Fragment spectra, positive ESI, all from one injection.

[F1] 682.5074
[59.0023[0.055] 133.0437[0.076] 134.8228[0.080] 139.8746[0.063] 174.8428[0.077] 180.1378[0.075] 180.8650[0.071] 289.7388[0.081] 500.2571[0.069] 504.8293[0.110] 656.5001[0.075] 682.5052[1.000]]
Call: Likely inorganic or metal-containing ion. Confidence 0.65. Elutes at 8.3 min.

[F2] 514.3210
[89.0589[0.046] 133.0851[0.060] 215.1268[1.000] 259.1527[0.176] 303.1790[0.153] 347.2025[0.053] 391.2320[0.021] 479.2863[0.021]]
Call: Ion C23H48NO11+, likely [M+NH4]+ of C23H44O11; structure open. Confidence 0.88. Elutes at 5.8 min.
Possible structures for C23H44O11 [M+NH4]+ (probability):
  15% O=C(O)CCCCCCCC(=O)OCCOCCOCCOCCOCCOCCOCCO (in silico)
  7% O=C(CCCCCCCC(=O)OCCOCCOCCOCCO)OCCOCCOCCO (in silico)
  78% not listed
Fragment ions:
  259.1527 C13H23O5+
  215.1268 C11H19O4+
  133.0851 C6H13O3+
  89.0589 C4H9O2+

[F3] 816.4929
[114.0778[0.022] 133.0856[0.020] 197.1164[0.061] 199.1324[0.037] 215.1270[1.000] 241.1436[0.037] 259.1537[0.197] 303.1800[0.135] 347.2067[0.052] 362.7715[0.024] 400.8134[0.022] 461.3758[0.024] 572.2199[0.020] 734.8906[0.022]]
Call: Tentative composition C38H74NO17+. Confidence 0.66. Elutes at 7.9 min.
Possible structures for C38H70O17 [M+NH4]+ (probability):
  20% O=C(O)CCCCCCCC(=O)OCCOCCOCCOCCOCCOCCOCCOCCOCCOCCOC(=O)CCCCCCCC(=O)O (in silico)
  80% not listed
Fragment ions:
  303.1800 C15H27O6+
  259.1537 C13H23O5+
  215.1270 C11H19O4+
  197.1164 C11H17O3+

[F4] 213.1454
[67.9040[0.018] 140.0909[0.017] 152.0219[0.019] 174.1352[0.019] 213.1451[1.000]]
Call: Tentative composition C10H22NaO3+. Another ion of the same compound would help confirm this. Elutes at 6.1 min.

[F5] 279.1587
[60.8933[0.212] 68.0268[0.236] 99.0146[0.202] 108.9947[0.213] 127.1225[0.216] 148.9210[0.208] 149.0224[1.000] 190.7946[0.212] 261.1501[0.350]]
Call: Ion C16H23O4+, likely [M+H]+ of C16H22O4; structure open. Elutes at 9.3 min.

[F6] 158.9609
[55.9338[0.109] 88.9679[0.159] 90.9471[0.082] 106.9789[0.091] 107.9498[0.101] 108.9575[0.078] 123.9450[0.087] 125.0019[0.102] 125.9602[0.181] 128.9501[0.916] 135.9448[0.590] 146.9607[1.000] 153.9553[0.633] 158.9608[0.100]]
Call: Likely inorganic or metal-containing ion. Confidence 0.80. Elutes at 6.1 min.

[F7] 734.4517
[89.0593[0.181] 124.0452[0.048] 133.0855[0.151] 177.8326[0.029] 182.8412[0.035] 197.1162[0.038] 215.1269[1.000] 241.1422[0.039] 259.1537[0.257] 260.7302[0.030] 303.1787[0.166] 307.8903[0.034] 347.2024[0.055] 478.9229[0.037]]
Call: Ion C33H68NO16+, likely [M+NH4]+ of C33H64O16; structure open. Confidence 0.86. Elutes at 6.2 min.
Fragment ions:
  303.1787 C15H27O6+
  259.1537 C13H23O5+
  215.1269 C11H19O4+
  133.0855 C6H13O3+
  89.0593 C4H9O2+

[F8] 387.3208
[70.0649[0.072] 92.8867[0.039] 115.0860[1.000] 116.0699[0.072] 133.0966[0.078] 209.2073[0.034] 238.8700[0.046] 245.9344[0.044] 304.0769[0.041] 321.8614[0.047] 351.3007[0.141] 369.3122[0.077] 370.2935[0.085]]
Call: Tentatively 3-hydroxyhexadecanoyl ornithine, CCCCCCCCCCCCCC(O)CC(=O)NC(CCCN)C(=O)O or a related isomer (C21H42N2O4, [M+H]+). Confidence 0.55. Elutes at 8.2 min.
Possible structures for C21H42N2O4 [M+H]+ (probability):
  55% 3-hydroxyhexadecanoyl ornithine, CCCCCCCCCCCCCC(O)CC(=O)NC(CCCN)C(=O)O
  45% not listed
Fragment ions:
  370.2935 C21H40NO4+ loss of NH3
  133.0966 C5H13N2O2+
  116.0699 C5H10NO2+
  115.0860 C5H11N2O+
  70.0649 C4H8N+

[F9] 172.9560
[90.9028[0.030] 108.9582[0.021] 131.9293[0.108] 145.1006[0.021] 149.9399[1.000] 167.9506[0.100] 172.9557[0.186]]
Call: Likely inorganic or metal-containing ion. Confidence 0.80. Elutes at 9.7 min.

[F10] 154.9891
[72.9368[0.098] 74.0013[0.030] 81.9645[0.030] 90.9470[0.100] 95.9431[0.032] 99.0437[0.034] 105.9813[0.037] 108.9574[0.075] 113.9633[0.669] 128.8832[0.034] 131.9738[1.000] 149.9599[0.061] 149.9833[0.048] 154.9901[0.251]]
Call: Likely inorganic or metal-containing ion. Confidence 0.80. Elutes at 9.6 min.

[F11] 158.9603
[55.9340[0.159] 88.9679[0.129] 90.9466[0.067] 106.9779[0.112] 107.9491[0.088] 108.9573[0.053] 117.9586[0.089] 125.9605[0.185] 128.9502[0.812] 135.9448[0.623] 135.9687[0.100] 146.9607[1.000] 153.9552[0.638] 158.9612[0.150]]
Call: Likely inorganic or metal-containing ion. Confidence 0.80. Elutes at 8.4 min.

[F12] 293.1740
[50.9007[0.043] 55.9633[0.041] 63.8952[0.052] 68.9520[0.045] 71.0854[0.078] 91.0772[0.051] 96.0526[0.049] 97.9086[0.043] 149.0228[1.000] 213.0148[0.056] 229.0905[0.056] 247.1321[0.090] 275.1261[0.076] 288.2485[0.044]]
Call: Ion C17H25O4+, likely [M+H]+ of C17H24O4; structure open. A better scan would help confirm this. Confidence 0.92. Elutes at 9.5 min.
Possible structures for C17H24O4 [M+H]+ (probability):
  7% monoisononyl phthalate, CC(C)CCCCCCOC(=O)c1ccccc1C(=O)O
  5% 1-O-butyl 2-O-pentyl benzene-1,2-dicarboxylate, CCCCCOC(=O)c1ccccc1C(=O)OCCCC
  88% not listed
Fragment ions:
  247.1321 C15H19O3+ loss of C2H6O
  149.0228 C8H5O3+ loss of C9H20O
  71.0854 C5H11+

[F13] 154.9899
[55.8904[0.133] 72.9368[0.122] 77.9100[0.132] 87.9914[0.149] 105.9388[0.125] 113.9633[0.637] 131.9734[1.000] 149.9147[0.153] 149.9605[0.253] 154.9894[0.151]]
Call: Likely inorganic or metal-containing ion. Confidence 0.80. Elutes at 8.1 min.

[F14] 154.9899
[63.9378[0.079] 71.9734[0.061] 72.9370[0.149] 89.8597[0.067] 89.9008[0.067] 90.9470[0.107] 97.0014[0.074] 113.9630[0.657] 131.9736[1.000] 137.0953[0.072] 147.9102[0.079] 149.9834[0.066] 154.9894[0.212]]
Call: Likely inorganic or metal-containing ion. Confidence 0.80. Elutes at 7.3 min.

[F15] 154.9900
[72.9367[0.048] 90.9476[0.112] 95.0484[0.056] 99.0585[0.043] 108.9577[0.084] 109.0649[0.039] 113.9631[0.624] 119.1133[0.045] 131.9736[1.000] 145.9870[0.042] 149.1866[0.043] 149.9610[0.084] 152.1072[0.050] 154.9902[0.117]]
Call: Likely inorganic or metal-containing ion. Confidence 0.80. Elutes at 6.4 min.

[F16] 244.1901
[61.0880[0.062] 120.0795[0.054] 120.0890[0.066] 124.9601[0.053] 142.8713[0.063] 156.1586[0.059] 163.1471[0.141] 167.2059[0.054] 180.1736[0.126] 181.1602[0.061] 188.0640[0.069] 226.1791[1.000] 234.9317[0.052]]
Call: Ion formula C13H26NO3+; adduct and structure open. A better scan would help confirm this. Confidence 0.92. Elutes at 6.5 min.
Fragment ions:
  226.1791 C13H24NO2+ loss of H2O
  180.1736 C12H22N+ loss of CH2O2 + H2O
  163.1471 C12H19+ loss of CH7NO3
  120.0795 C8H10N+ loss of C5H16O3

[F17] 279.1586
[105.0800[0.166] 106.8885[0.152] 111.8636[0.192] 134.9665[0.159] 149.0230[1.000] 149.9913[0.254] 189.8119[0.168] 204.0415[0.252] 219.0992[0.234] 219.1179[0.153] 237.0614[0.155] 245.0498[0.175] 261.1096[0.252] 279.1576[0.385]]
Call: Ion C16H23O4+, likely [M+H]+ of C16H22O4; structure open. Elutes at 7.3 min.

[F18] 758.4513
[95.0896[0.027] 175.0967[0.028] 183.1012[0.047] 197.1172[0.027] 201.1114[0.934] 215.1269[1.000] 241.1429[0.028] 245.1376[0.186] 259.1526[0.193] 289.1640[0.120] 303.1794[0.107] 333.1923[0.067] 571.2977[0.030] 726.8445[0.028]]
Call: Ion C35H68NO16+, likely [M+NH4]+ of C35H64O16; structure open. Likely class: Carboxylic acids and derivatives. Confidence 0.88. Elutes at 7.5 min.
Possible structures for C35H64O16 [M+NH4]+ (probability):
  15% O=C(O)CCCCCCCC(=O)OCCOCCOCCOCCOCCOCCOCCOCCOCCOC(=O)CCCCCCC(=O)O (in silico)
  85% not listed
Fragment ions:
  303.1794 C15H27O6+
  289.1640 C14H25O6+
  259.1526 C13H23O5+
  245.1376 C12H21O5+
  215.1269 C11H19O4+
  201.1114 C10H17O4+
  183.1012 C10H15O3+

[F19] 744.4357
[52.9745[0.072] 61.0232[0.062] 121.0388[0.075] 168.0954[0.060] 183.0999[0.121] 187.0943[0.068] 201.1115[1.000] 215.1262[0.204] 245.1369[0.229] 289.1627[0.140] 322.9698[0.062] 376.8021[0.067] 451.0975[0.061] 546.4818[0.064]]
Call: Ion C34H66NO16+, likely [M+NH4]+ of C34H62O16; structure open. A better scan would help confirm this. Confidence 0.85. Elutes at 7.1 min.
Fragment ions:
  289.1627 C14H25O6+
  245.1369 C12H21O5+
  215.1262 C11H19O4+
  201.1115 C10H17O4+
  183.0999 C10H15O3+

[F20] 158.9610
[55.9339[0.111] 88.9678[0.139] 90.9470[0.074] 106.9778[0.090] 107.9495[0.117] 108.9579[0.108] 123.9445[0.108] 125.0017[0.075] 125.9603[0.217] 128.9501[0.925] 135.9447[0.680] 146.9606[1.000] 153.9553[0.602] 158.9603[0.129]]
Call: Likely inorganic or metal-containing ion. Confidence 0.80. Elutes at 6.7 min.

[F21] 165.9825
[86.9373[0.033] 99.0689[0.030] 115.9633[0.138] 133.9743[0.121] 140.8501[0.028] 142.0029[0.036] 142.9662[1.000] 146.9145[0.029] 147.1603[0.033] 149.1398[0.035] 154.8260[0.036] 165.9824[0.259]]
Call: Likely inorganic or metal-containing ion. Confidence 0.80. Elutes at 9.1 min.

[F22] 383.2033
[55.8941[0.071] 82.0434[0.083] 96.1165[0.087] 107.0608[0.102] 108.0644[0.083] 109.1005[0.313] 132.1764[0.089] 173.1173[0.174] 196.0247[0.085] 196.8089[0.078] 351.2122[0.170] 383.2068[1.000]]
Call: Fragments with one fitting formula: 109.1005 C8H13+, 108.0644 C3H10NO3+. Elutes at 9.8 min.

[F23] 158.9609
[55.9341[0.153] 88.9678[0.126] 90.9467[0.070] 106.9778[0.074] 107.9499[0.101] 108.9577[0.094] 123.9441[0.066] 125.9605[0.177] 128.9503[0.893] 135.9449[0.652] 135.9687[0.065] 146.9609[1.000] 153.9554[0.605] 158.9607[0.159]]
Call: Likely inorganic or metal-containing ion. Confidence 0.80. Elutes at 8.0 min.

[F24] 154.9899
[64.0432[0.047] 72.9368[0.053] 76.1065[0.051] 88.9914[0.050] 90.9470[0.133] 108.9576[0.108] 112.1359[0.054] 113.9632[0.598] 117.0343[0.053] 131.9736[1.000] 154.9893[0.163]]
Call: Likely inorganic or metal-containing ion. Confidence 0.80. Elutes at 6.9 min.

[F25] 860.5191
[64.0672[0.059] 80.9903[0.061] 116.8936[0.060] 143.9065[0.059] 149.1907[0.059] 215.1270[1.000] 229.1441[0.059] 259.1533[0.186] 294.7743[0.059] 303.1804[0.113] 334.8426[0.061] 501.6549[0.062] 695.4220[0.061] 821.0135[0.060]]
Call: Ion C40H78NO18+, likely [M+NH4]+ of C40H74O18; structure open. A better scan would help confirm this. Confidence 0.75. Elutes at 7.9 min.
Possible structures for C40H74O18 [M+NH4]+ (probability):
  12% O=C(O)CCCCCCCC(=O)OCCOCCOCCOCCOCCOCCOCCOCCOCCOCCOCCOC(=O)CCCCCCCC(=O)O (in silico)
  88% not listed
Fragment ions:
  303.1804 C18H25NO3+•
  259.1533 C13H23O5+
  215.1270 C11H19O4+

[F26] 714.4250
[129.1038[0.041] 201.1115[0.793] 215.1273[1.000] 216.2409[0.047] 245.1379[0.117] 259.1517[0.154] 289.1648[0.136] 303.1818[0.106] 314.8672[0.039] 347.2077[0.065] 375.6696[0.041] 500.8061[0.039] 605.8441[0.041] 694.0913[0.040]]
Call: Ion C33H64NO15+, likely [M+NH4]+ of C33H60O15; structure open. Likely class: Carboxylic acids and derivatives. Confidence 0.78. Elutes at 7.5 min.
Possible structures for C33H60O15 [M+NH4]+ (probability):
  17% O=C(O)CCCCCCCC(=O)OCCOCCOCCOCCOCCOCCOCCOCCOC(=O)CCCCCCC(=O)O (in silico)
  83% not listed
Fragment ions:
  303.1818 C18H25NO3+•
  245.1379 C12H21O5+
  215.1273 C11H19O4+
  201.1115 C10H17O4+

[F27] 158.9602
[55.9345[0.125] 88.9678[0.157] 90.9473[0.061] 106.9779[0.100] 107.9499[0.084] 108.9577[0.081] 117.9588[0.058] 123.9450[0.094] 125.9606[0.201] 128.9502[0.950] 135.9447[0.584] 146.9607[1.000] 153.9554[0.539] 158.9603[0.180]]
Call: Likely inorganic or metal-containing ion. Confidence 0.80. Elutes at 7.5 min.

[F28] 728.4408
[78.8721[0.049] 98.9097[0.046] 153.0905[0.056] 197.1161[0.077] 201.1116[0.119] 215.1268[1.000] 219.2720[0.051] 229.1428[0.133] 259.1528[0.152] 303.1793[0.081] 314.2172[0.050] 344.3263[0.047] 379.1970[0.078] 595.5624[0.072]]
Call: Ion C34H66NO15+, likely [M+NH4]+ of C34H62O15; structure open. Confidence 0.72. Elutes at 7.9 min.
Possible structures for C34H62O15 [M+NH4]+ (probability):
  15% O=C(O)CCCCCCCC(=O)OCCOCCOCCOCCOCCOCCOCCOCCOC(=O)CCCCCCCC(=O)O (in silico)
  85% not listed
Fragment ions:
  303.1793 C15H27O6+
  259.1528 C13H23O5+
  229.1428 C12H21O4+
  215.1268 C11H19O4+
  201.1116 C10H17O4+
  197.1161 C11H17O3+
  153.0905 C9H13O2+

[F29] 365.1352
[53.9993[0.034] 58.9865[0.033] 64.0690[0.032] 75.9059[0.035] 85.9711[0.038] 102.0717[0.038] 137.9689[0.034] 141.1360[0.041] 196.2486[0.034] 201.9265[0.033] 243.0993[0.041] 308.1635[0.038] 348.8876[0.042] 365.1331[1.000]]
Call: Tentative composition C20H22NaO5+. A better scan would help confirm this. Elutes at 9.6 min.

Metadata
Instrument: Q Exactive
Sample: run type: blank
Study: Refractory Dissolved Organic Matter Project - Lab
